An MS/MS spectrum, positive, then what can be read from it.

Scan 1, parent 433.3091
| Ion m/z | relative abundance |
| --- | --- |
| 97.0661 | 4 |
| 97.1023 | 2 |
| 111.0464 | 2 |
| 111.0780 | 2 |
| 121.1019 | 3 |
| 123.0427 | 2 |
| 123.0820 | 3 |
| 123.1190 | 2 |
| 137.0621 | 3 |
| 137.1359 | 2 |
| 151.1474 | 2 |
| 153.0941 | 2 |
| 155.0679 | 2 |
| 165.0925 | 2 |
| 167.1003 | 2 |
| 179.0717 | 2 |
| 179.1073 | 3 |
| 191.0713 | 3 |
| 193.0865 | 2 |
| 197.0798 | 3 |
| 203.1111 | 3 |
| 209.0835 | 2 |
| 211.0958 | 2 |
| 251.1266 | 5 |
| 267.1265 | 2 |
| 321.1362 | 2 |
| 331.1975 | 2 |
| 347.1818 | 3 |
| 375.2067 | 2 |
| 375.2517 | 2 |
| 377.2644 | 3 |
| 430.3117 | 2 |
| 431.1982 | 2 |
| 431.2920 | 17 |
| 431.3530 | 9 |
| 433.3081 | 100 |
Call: Best ion formula, uncertain: C28H42NaO2+. Another ion of the same compound would help confirm this. Retention 391 s.

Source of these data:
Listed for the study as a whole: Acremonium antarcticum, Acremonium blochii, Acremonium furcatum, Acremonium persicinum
Instrument: impact HD
Study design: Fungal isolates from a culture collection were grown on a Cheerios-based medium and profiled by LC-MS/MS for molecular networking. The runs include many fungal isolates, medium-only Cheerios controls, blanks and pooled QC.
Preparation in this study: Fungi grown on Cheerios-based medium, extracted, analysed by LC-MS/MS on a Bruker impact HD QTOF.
This injection: medium: Cheerios-based medium; method: LC-MS/MS, Bruker impact HD
Title: Metabolomic fungi samples grown on a Cheerios-based medium
Tags: Metabolomic, fungi, Microbes, Cheerios
Repository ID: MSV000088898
